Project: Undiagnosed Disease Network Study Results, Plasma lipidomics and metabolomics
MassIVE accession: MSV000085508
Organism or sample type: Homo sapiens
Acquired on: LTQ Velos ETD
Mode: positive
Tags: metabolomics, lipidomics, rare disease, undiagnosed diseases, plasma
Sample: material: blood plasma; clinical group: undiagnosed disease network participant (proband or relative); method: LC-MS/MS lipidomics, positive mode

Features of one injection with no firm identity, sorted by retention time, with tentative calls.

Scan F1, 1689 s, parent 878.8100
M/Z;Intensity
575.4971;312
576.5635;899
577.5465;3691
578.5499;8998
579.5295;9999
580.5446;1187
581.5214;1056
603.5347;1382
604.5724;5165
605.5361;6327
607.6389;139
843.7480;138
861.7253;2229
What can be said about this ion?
Tentative composition C55H106NO6+. The selected precursor is its M+2 isotope peak.

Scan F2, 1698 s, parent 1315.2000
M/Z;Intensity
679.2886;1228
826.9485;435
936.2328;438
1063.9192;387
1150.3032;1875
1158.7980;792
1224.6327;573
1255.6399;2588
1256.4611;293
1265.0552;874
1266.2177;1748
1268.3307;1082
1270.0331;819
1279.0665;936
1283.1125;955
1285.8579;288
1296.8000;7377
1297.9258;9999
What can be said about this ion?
The ion is C90H156NO4+. This ion alone may not settle the call. Much of the strong signal is not assigned to this ion.

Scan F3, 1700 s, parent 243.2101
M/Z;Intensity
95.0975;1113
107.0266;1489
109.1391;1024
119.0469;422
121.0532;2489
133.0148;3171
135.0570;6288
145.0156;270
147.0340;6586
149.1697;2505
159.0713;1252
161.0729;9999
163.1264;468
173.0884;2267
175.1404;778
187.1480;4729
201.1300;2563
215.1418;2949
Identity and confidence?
The ion is C18H27+. A better scan would help confirm this. Much of the strong signal is not assigned to this ion.

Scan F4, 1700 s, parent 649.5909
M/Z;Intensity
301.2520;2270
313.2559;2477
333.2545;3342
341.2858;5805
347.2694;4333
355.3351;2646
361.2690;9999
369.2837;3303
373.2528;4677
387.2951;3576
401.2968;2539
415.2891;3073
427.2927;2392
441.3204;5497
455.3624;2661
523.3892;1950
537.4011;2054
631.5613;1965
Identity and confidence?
Tentative composition C45H77O2+. A better scan would help confirm this. Much of the strong signal is not assigned to this ion.

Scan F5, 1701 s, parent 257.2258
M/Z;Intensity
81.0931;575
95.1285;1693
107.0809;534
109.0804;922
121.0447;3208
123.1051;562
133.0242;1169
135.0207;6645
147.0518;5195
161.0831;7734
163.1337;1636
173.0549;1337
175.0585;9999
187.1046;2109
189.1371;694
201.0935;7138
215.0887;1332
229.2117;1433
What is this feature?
The ion is C19H29+. A better scan would help confirm this. Much of the strong signal is not assigned to this ion.

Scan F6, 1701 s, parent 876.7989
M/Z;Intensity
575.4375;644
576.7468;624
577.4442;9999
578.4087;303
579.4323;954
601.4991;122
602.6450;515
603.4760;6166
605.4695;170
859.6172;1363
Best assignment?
Tentative composition C55H106NO6+. A better scan would help confirm this. Much of the strong signal is not assigned to this ion.

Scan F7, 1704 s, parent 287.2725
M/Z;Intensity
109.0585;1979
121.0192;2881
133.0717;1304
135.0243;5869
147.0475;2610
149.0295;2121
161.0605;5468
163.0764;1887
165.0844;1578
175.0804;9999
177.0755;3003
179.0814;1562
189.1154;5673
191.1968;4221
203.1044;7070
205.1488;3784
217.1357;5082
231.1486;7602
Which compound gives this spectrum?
The ion is C21H35+. A better scan would help confirm this. Much of the strong signal is not assigned to this ion.

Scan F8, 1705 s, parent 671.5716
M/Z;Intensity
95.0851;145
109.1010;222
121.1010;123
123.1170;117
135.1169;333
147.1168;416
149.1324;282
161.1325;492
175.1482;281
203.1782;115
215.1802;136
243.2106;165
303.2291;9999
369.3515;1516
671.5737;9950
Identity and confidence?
A weak lead: CE 18:2, C45H76O2, [M+Na]+. (p = 0.58).
Fragment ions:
147.1168 C11H15+
161.1325 C12H17+
303.2291 C18H32NaO2+
369.3515 C27H45+
671.5737 C45H76NaO2+ (precursor)

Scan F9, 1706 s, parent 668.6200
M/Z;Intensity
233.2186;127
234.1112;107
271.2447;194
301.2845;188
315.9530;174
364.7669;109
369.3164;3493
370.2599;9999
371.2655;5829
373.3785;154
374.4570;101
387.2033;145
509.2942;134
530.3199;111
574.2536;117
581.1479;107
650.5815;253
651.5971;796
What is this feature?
Tentative composition C41H82NO5+. A better scan would help confirm this. Much of the strong signal is not assigned to this ion.

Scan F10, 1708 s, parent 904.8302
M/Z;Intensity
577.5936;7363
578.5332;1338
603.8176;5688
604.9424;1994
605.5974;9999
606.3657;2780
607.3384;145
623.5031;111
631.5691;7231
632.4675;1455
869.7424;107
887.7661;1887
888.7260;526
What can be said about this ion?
Tentative composition C57H110NO6+.

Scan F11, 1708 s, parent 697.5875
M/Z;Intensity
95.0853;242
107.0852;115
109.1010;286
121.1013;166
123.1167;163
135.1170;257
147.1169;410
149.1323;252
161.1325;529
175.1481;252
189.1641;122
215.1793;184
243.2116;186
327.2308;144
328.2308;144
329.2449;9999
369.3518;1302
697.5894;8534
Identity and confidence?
Ion C47H78NaO2+, likely [M+Na]+ of C47H78O2; structure open. Likely class: Steroids and steroid derivatives. (p = 0.95).
Fragment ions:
147.1169 C11H15+
161.1325 C12H17+
329.2449 C20H34NaO2+
369.3518 C27H45+
697.5894 C47H78NaO2+ (precursor)

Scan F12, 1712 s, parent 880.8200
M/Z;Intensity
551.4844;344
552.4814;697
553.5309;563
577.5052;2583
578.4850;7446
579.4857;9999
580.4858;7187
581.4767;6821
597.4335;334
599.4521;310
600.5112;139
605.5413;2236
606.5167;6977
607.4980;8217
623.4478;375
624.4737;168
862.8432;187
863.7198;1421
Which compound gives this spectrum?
Tentative composition C55H108NO6+. The selected precursor is its M+2 isotope peak.

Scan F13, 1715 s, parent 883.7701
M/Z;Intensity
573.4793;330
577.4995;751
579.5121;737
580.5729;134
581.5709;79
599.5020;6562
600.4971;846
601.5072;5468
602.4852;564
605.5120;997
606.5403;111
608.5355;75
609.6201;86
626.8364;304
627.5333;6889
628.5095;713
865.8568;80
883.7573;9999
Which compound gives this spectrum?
Ion C55H104NaO6+, likely [M+Na]+ of C55H104O6; structure open. Likely class: Glycerolipids. (p = 0.85).
Fragment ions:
579.5121 C38H68NaO2+
599.5020 C37H68NaO4+
627.5333 C39H72NaO4+

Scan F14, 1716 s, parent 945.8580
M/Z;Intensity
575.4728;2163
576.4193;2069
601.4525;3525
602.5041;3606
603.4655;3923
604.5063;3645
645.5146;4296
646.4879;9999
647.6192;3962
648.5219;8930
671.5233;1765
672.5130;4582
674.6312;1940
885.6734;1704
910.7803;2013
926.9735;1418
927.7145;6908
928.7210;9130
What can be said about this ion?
Tentative composition C59H113N2O6+. This ion alone may not settle the call. Much of the strong signal is not assigned to this ion.

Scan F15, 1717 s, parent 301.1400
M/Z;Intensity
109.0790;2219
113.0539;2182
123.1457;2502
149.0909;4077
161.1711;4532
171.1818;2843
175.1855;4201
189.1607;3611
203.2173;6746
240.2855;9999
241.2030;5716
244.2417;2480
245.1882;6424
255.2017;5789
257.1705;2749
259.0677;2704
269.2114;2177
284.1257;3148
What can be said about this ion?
Tentative composition C16H22NaO4+.

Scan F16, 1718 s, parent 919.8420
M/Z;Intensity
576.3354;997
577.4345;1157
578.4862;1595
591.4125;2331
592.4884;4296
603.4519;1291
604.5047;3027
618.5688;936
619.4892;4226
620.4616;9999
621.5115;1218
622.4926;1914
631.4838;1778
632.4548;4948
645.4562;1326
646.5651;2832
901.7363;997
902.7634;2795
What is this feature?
Tentative composition C57H111N2O6+. This ion alone may not settle the call. Much of the strong signal is not assigned to this ion.

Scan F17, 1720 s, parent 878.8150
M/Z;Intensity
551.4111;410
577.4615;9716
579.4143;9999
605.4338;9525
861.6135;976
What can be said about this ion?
Tentative composition C55H108NO6+. Much of the strong signal is not assigned to this ion.

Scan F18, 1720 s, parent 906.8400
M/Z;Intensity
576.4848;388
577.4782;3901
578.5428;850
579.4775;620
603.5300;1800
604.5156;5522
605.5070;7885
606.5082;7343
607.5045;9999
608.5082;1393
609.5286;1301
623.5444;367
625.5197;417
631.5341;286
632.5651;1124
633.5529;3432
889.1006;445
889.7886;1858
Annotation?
Tentative composition C57H110NO6+. The selected precursor is its M+2 isotope peak.

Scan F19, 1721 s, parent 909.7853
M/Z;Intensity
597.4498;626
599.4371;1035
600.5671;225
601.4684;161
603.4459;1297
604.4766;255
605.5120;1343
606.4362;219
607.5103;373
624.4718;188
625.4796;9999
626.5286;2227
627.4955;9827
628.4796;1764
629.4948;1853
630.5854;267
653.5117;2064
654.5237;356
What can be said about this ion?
Ion C57H106NaO6+, likely [M+Na]+ of C57H106O6; structure open. A better scan would help confirm this. (p = 0.92).
Fragment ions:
597.4498 C36H62NaO5+
625.4796 C38H66NaO5+
627.4955 C38H68NaO5+
653.5117 C40H70NaO5+

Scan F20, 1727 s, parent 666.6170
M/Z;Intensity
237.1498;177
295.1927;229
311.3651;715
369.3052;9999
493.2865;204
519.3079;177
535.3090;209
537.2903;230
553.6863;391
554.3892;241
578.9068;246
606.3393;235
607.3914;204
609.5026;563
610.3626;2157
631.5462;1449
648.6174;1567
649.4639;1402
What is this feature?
Tentative composition C45H80NO2+. A better scan would help confirm this.

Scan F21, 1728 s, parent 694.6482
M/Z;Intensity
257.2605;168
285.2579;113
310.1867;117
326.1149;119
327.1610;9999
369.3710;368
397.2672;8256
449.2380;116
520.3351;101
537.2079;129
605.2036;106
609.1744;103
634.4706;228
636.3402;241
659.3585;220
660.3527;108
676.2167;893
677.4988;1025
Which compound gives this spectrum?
Tentative composition C47H84NO2+. A better scan would help confirm this.

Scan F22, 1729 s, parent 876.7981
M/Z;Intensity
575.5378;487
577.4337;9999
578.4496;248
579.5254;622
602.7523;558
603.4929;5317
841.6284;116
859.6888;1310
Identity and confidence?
Tentative composition C55H106NO6+. A better scan would help confirm this. Much of the strong signal is not assigned to this ion.

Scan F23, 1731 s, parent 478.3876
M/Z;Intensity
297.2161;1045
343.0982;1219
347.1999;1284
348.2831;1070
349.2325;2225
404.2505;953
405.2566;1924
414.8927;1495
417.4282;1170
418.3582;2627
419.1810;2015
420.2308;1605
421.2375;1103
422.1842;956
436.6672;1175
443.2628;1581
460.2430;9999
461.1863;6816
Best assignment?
Tentative composition C29H52NO4+. A better scan would help confirm this. Much of the strong signal is not assigned to this ion.

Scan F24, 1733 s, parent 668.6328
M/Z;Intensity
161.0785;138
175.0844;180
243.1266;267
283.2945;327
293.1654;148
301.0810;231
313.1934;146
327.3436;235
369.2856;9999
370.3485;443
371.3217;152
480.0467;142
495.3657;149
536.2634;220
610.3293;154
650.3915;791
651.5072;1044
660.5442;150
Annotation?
The ion is C45H82NO2+. A better scan would help confirm this. Much of the strong signal is not assigned to this ion.

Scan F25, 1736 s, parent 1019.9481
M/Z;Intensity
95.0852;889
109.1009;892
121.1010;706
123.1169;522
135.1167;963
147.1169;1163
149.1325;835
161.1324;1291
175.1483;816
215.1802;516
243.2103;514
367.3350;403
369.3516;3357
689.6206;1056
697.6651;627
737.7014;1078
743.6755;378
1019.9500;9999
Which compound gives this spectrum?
Tentative composition C72H123O2+. A better scan would help confirm this. (p = 0.69).
Fragment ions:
95.0852 C7H11+
109.1009 C8H13+
121.1010 C9H13+
123.1169 C9H15+
135.1167 C10H15+
147.1169 C11H15+
149.1325 C11H17+
161.1324 C12H17+
175.1483 C13H19+
215.1802 C16H23+
243.2103 C18H27+
367.3350 C27H43+
369.3516 C27H45+
689.6206 C48H81O2+
697.6651 C51H85+
1019.9500 C72H123O2+ (precursor)
Ranked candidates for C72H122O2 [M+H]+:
CC(C)CCCC(C)C1CCC2C3CC=C4CC(CCCCCCCCC=CCCCCCCCC(=O)OC5CCC6(C)C(=CCC7C6CCC6(C)C(C(C)CCCC(C)C)CCC76)C5)CCC4(C)C3CCC12C (0.25)
none of these (0.75)
